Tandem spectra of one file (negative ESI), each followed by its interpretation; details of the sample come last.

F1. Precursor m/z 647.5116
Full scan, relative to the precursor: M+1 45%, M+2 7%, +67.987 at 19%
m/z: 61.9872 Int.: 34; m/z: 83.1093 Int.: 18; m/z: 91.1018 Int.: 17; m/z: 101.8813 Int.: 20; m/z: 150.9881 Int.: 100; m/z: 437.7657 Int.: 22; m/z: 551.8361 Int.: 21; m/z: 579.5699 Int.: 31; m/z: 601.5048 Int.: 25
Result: Likely inorganic or metal-containing ion. (p = 0.65). It comes off at 18.0 min. Energy setting: 30.

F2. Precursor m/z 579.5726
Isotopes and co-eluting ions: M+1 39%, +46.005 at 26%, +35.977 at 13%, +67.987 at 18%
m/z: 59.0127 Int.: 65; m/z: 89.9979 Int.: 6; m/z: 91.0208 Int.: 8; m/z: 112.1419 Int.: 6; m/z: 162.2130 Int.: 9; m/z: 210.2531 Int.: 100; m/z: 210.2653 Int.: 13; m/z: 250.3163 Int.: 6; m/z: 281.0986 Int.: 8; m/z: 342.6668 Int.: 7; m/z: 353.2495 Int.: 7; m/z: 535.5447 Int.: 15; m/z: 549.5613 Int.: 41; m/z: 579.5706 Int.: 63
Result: Ion formula probably C38H75O3-. It comes off at 18.0 min. Energy setting: 30.

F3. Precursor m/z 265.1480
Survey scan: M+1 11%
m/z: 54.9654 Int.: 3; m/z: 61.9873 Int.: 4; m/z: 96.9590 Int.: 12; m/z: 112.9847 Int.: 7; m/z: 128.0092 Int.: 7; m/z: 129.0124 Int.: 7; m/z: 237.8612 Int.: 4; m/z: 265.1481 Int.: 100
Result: Composition C12H25O4S-; not identified further. It comes off at 18.1 min. Energy setting: 30.

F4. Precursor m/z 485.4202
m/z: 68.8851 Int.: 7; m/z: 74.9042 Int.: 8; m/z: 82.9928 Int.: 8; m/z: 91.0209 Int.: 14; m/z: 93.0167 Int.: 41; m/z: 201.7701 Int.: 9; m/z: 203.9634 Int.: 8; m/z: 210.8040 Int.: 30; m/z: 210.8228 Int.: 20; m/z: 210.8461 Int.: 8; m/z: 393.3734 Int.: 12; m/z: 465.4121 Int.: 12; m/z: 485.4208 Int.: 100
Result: Ion formula probably C29H57O5-. Another ion of the same compound would help confirm this. Much of the strong signal is not assigned to this ion. The spectrum may be mixed. It comes off at 18.0 min. Energy setting: 30.

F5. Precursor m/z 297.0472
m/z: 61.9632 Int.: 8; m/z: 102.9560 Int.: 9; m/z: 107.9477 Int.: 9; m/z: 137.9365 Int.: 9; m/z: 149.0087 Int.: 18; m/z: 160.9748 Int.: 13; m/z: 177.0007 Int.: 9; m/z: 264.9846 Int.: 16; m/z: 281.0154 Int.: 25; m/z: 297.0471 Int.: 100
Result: Likely inorganic or metal-containing ion. (p = 0.65) The spectrum may be mixed. It comes off at 18.1 min. Energy setting: 30.

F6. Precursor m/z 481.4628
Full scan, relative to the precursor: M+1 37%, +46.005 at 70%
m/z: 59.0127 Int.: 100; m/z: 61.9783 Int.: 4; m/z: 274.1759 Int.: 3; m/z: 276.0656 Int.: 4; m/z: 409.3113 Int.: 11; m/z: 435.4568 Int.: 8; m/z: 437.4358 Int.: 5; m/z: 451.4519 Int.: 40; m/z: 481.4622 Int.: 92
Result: Composition C31H61O3-; not identified further. It comes off at 18.1 min. Energy setting: 30.

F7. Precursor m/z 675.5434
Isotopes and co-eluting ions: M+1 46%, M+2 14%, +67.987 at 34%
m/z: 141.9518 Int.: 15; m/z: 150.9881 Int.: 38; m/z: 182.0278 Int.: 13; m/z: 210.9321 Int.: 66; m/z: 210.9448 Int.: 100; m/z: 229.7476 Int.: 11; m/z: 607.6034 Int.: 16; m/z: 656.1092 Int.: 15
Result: Likely inorganic or metal-containing ion. (p = 0.65). It comes off at 18.1 min. Energy setting: 30.

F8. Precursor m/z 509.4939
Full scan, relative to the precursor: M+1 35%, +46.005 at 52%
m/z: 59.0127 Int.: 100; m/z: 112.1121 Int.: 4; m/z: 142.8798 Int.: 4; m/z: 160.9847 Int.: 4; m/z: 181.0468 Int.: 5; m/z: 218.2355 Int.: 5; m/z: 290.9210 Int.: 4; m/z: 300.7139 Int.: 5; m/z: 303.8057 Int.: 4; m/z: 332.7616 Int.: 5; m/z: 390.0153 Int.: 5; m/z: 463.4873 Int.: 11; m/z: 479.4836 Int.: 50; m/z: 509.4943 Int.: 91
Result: Ion formula probably C33H65O3-. It comes off at 18.1 min. Energy setting: 30.

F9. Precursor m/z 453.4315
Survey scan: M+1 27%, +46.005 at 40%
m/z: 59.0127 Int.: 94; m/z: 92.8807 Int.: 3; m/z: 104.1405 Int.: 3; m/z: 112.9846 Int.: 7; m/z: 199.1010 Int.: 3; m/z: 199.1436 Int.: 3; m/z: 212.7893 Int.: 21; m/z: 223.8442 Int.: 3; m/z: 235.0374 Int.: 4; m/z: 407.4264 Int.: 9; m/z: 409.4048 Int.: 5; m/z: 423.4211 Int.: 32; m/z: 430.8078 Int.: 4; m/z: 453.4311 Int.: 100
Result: Composition C29H57O3-; not identified further. It comes off at 18.2 min. Energy setting: 30.

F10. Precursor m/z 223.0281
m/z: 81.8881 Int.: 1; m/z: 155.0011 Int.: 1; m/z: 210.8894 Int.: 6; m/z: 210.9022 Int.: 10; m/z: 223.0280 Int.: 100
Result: Likely inorganic or metal-containing ion. (p = 0.65). It comes off at 18.1 min. Energy setting: 30.

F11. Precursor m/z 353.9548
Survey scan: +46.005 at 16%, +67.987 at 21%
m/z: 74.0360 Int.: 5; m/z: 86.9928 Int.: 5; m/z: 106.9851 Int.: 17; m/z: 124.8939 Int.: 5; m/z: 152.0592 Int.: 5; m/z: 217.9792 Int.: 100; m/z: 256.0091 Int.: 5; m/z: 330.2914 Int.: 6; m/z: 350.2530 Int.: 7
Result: Likely inorganic or metal-containing ion. This scan alone may not settle the call. (p = 0.78). It comes off at 18.1 min. Energy setting: 30.

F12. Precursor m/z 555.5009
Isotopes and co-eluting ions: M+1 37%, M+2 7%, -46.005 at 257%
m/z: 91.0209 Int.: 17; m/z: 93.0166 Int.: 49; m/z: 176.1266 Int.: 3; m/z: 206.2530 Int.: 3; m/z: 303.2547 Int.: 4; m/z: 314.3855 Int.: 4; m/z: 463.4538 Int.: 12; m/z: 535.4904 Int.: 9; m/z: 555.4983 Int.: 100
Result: Ion formula probably C34H67O5-. Another ion of the same compound would help confirm this. It comes off at 18.2 min. Energy setting: 30.

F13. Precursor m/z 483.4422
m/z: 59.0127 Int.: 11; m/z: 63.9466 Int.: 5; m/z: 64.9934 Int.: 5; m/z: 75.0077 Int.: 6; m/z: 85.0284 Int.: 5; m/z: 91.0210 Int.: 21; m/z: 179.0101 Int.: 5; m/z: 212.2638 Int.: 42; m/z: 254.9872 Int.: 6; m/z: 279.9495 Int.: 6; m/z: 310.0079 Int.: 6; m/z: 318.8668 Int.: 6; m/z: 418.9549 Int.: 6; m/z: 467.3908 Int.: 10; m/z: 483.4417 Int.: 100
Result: Ion formula probably C30H59O4-. The spectrum may be mixed. It comes off at 18.1 min. Energy setting: 30.

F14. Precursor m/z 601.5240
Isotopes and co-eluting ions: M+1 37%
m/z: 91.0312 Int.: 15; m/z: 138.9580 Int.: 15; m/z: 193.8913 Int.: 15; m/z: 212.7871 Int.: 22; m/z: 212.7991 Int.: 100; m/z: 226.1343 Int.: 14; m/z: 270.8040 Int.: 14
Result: Likely inorganic or metal-containing ion. (p = 0.65). It comes off at 18.1 min. Energy setting: 30.

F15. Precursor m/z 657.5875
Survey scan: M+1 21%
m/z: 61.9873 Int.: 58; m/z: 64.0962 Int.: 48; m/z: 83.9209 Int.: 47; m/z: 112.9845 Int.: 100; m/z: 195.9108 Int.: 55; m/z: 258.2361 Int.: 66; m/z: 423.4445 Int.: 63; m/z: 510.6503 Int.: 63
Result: Likely inorganic or metal-containing ion. (p = 0.65). It comes off at 18.1 min. Energy setting: 30.

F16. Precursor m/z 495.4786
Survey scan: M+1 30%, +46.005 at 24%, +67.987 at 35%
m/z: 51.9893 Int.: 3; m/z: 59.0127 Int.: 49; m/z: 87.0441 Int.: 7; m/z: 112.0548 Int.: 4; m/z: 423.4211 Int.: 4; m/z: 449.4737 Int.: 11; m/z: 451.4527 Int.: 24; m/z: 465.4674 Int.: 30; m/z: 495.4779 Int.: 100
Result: Composition C32H63O3-; not identified further. It comes off at 18.1 min. Energy setting: 30.

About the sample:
Instrument: Thermo Q Exactive HF-X Orbitrap
Run type: pooled QC
Method: reversed phase C30, polarity switching
Sample: material: Blood (plasma); chromatography: Reversed phase; Thermo Accucore C30 (150 x 2.1 mm, 2.6 µm); sample source: Plasma VLDL Fraction; sec fraction: QC Pool
Data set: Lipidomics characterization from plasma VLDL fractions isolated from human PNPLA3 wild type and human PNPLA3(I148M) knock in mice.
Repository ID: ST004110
